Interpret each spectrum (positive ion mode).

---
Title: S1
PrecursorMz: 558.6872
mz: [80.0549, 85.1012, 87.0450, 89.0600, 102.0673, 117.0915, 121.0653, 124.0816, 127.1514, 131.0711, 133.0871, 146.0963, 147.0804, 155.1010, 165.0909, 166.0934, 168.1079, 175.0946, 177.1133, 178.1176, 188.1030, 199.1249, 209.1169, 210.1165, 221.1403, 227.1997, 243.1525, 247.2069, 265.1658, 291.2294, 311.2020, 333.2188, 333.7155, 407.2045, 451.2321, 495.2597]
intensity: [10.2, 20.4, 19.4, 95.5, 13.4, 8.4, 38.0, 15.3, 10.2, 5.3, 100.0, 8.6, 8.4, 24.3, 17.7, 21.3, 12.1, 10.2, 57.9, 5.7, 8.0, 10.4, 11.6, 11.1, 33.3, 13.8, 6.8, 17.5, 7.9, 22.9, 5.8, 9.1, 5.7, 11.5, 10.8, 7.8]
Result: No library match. No formula scored well. Fragments with one fitting formula: 146.0963 C10H12N+, 121.0653 C8H9O+, 117.0915 C6H13O2+, 89.0600 C4H9O2+, 85.1012 C6H13+. Possible markers: 89.0600 (polyethylene glycol unit). It comes off at 6.2 min.

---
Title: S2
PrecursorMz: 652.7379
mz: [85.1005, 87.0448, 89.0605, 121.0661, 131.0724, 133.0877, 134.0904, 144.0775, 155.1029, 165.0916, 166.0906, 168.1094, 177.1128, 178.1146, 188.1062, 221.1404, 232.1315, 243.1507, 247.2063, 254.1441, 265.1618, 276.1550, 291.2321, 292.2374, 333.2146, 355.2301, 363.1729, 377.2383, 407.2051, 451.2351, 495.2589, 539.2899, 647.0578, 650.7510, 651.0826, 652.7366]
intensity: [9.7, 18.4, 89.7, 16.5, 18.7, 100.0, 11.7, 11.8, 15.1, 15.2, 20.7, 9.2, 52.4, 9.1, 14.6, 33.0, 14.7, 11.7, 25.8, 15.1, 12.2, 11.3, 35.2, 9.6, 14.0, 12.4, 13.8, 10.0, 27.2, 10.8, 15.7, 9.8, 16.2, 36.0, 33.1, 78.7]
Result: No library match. No formula scored well. Fragments with one fitting formula: 165.0916 C10H13O2+, 89.0605 C4H9O2+, 87.0448 C4H7O2+, 85.1005 C6H13+. Possible markers: 89.0605 (polyethylene glycol unit). It comes off at 6.2 min.

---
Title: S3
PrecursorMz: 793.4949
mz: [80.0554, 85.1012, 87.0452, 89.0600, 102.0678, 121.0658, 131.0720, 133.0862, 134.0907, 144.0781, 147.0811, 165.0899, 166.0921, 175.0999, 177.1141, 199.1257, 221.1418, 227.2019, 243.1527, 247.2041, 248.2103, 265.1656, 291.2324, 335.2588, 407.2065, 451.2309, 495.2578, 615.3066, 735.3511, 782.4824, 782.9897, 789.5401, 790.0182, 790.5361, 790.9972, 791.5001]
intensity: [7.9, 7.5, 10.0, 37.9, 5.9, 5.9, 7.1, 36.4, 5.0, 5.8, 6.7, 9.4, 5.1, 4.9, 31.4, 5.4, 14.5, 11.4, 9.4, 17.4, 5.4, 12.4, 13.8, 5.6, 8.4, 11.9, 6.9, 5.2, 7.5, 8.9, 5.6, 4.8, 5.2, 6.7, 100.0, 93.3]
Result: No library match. No formula scored well. Fragments with one fitting formula: 89.0600 C4H9O2+, 85.1012 C6H13+. Possible markers: 89.0600 (polyethylene glycol unit). It comes off at 6.2 min.

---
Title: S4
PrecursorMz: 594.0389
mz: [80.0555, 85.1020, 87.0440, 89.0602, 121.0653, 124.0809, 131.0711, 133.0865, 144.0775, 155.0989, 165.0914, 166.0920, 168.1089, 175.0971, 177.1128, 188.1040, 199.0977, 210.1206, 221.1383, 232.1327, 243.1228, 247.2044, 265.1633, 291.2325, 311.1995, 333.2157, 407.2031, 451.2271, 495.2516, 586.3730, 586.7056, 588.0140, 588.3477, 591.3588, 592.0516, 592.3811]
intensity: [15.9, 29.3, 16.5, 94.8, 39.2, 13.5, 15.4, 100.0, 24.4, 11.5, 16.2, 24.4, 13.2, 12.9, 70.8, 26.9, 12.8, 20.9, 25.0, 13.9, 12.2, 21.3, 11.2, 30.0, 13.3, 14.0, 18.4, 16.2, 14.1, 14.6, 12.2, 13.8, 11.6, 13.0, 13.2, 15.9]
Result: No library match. No formula scored well. Fragments with one fitting formula: 121.0653 C8H9O+, 89.0602 C4H9O2+, 87.0440 C4H7O2+, 85.1020 C6H13+. Possible markers: 89.0602 (polyethylene glycol unit). It comes off at 6.2 min.

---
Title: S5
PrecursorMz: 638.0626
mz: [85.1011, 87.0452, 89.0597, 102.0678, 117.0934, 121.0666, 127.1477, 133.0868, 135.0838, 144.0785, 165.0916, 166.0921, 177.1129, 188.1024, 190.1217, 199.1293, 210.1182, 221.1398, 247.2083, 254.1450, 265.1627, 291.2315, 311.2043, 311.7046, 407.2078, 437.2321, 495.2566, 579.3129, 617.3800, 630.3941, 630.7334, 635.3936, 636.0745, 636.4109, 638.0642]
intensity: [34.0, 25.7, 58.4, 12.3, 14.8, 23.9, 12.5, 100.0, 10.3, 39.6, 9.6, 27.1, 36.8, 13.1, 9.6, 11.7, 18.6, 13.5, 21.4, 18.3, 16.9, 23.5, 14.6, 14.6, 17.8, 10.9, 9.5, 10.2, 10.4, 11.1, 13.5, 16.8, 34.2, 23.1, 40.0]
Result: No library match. No formula scored well. Fragments with one fitting formula: 165.0916 C10H13O2+, 127.1477 C9H19+, 89.0597 C4H9O2+, 85.1011 C6H13+. Possible markers: 89.0597 (polyethylene glycol unit). It comes off at 6.1 min.

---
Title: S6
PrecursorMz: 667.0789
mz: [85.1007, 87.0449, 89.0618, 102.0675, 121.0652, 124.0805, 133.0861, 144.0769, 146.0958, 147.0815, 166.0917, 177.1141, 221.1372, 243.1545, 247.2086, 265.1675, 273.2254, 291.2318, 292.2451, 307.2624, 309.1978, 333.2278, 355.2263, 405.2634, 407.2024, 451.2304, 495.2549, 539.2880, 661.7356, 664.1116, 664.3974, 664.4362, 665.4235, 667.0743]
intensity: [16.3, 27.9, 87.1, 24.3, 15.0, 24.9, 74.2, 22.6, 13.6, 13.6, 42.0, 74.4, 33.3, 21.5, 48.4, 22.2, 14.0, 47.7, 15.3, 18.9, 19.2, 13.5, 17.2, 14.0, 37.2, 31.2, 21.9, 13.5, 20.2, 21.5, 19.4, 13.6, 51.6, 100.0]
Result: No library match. No formula scored well. Fragments with one fitting formula: 146.0958 C10H12N+, 121.0652 C8H9O+, 85.1007 C6H13+. It comes off at 6.1 min.

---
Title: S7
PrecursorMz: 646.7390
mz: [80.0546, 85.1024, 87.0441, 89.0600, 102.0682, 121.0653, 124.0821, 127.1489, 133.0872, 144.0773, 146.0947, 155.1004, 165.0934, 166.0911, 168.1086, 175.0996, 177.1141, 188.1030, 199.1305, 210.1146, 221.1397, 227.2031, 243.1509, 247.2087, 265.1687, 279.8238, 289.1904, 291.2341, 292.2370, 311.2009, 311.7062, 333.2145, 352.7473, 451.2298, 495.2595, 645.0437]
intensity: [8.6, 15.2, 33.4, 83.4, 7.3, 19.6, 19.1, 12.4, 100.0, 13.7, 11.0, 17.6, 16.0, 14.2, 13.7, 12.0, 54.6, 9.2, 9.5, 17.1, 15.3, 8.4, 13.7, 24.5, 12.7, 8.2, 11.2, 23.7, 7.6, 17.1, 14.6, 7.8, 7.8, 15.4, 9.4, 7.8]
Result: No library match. No formula scored well. Fragments with one fitting formula: 121.0653 C8H9O+, 89.0600 C4H9O2+, 87.0441 C4H7O2+. Possible markers: 89.0600 (polyethylene glycol unit). It comes off at 6.2 min.

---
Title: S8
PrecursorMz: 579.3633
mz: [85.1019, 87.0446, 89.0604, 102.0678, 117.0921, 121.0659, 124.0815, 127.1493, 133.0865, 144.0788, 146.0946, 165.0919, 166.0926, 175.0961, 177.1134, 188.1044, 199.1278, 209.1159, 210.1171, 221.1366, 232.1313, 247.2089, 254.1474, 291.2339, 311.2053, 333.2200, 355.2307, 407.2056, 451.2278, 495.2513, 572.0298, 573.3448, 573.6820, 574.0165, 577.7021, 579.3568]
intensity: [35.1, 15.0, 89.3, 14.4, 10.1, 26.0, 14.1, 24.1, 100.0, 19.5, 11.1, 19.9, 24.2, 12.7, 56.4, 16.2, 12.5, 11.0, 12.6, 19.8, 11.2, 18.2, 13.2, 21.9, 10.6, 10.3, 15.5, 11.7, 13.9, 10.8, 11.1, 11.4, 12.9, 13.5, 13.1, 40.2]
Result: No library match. No formula scored well. Fragments with one fitting formula: 89.0604 C4H9O2+, 87.0446 C4H7O2+, 85.1019 C6H13+. Possible markers: 89.0604 (polyethylene glycol unit). It comes off at 6.2 min.

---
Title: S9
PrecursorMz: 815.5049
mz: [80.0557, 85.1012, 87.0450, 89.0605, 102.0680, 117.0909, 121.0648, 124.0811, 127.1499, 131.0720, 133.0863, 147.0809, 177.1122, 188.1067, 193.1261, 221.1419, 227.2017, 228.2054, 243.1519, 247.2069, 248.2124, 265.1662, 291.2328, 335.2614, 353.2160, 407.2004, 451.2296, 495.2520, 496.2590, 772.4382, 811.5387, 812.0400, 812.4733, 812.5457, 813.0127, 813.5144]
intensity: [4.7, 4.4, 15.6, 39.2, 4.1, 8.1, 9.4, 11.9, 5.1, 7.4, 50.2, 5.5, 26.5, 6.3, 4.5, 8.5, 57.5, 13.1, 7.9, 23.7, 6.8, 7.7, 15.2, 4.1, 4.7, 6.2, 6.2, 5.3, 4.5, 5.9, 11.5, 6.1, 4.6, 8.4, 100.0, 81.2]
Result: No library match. No formula scored well. Fragments with one fitting formula: 121.0648 C8H9O+, 89.0605 C4H9O2+. Possible markers: 89.0605 (polyethylene glycol unit). It comes off at 6.2 min.

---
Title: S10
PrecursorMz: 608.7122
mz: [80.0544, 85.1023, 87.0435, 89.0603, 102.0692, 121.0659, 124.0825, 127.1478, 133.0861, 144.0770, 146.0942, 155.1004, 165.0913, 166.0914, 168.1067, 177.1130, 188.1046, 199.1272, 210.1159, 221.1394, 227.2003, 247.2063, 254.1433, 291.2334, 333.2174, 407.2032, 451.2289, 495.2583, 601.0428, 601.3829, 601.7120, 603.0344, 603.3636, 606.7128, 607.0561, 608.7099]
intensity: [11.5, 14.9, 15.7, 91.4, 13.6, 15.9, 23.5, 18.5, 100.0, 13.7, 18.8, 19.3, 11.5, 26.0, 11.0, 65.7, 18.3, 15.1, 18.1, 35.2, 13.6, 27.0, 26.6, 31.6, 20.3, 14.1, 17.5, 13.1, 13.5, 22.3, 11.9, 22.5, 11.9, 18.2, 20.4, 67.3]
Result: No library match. No formula scored well. Fragments with one fitting formula: 127.1478 C9H19+, 89.0603 C4H9O2+, 87.0435 C4H7O2+. Possible markers: 89.0603 (polyethylene glycol unit). It comes off at 6.2 min.

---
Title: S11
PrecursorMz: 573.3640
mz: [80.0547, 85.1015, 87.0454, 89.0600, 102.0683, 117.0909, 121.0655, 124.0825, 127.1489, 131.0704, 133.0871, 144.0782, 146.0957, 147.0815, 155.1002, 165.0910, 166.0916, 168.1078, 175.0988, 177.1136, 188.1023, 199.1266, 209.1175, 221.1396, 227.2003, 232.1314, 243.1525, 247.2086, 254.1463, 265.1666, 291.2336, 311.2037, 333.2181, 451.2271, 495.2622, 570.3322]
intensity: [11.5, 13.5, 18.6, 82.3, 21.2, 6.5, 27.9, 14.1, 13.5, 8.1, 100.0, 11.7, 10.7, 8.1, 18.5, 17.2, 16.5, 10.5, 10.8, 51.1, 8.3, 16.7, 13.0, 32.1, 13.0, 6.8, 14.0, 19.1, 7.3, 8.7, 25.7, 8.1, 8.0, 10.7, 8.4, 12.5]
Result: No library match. No formula scored well. Fragments with one fitting formula: 146.0957 C10H12N+, 131.0704 C6H11O3+, 127.1489 C9H19+, 121.0655 C8H9O+, 89.0600 C4H9O2+, 85.1015 C6H13+. Possible markers: 89.0600 (polyethylene glycol unit). It comes off at 6.2 min.

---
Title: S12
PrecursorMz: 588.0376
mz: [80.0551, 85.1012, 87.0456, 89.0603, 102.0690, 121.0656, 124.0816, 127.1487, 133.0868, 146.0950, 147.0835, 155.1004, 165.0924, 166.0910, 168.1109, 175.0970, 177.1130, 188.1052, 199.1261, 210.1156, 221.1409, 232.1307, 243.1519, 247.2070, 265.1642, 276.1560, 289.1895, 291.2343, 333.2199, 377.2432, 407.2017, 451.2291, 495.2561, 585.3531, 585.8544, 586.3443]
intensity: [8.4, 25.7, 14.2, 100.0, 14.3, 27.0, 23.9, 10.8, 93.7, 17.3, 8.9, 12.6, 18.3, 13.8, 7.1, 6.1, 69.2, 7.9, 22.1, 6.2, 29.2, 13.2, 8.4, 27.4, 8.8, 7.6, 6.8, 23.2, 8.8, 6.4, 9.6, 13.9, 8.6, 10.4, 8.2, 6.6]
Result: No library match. No formula scored well. Fragments with one fitting formula: 127.1487 C9H19+, 89.0603 C4H9O2+, 85.1012 C6H13+. Possible markers: 89.0603 (polyethylene glycol unit). It comes off at 6.2 min.

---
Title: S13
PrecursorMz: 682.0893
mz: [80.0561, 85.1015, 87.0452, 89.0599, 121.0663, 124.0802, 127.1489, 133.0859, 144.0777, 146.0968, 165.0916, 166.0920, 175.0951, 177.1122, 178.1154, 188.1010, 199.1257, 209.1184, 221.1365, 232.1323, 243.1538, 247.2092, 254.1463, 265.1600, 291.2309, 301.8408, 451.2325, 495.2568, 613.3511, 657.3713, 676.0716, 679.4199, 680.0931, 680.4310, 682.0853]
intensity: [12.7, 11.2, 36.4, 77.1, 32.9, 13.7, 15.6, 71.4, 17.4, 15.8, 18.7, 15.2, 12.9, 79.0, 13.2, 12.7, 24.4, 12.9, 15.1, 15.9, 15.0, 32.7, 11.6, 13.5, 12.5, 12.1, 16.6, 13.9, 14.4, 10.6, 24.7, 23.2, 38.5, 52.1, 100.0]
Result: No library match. No formula scored well. Fragments with one fitting formula: 165.0916 C10H13O2+, 146.0968 C10H12N+, 127.1489 C9H19+, 89.0599 C4H9O2+, 85.1015 C6H13+. Possible markers: 89.0599 (polyethylene glycol unit). It comes off at 6.2 min.

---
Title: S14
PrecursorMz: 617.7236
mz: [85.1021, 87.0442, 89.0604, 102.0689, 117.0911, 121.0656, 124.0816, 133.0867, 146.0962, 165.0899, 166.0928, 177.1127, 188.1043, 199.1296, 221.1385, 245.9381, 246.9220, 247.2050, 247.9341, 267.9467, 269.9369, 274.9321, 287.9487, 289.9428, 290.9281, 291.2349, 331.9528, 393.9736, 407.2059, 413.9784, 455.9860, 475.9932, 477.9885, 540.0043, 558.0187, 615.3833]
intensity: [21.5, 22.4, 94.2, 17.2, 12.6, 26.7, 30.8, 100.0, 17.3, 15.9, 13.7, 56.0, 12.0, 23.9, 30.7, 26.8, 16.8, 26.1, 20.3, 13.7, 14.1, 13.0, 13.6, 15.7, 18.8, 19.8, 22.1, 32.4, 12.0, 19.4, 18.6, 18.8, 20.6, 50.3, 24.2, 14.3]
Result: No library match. No formula scored well. Fragments with one fitting formula: 146.0962 C10H12N+, 117.0911 C6H13O2+, 89.0604 C4H9O2+, 87.0442 C4H7O2+. Possible markers: 89.0604 (polyethylene glycol unit). It comes off at 6.2 min.

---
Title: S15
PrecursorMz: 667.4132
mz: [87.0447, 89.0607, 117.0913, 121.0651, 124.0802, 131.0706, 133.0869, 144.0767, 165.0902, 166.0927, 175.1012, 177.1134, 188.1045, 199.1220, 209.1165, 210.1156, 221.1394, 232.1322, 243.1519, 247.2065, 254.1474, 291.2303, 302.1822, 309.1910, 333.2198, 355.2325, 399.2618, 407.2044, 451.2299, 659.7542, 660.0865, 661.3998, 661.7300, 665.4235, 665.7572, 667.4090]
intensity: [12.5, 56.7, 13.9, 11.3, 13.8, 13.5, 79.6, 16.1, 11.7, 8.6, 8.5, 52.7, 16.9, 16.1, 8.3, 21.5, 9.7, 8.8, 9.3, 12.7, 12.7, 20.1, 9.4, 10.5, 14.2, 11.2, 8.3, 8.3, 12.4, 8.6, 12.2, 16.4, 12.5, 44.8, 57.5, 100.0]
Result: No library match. No formula scored well. Fragments with one fitting formula: 131.0706 C6H11O3+, 121.0651 C8H9O+, 117.0913 C6H13O2+, 87.0447 C4H7O2+. It comes off at 6.1 min.

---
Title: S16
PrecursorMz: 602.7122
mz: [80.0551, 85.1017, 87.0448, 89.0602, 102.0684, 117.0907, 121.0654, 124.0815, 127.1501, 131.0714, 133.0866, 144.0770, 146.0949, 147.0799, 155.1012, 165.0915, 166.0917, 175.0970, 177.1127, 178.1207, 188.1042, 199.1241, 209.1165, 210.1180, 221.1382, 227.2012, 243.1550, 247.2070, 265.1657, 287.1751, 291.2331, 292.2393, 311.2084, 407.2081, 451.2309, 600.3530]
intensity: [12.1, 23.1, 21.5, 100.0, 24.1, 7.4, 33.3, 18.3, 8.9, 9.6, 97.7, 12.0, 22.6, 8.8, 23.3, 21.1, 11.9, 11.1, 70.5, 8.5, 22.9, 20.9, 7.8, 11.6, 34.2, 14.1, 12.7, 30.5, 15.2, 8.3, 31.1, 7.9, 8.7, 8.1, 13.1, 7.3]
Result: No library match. No formula scored well. Fragments with one fitting formula: 165.0915 C10H13O2+, 121.0654 C8H9O+, 89.0602 C4H9O2+, 87.0448 C4H7O2+, 85.1017 C6H13+. Possible markers: 89.0602 (polyethylene glycol unit). It comes off at 6.2 min.

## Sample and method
Sample origin: Homo sapiens
Instrument: maXis impact HD
Extract: 90% ethanol-water
Material: stool (fecal swab)
Method: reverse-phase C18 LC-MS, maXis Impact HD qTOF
Data set: American Gut Phase 1 - Metabolomics
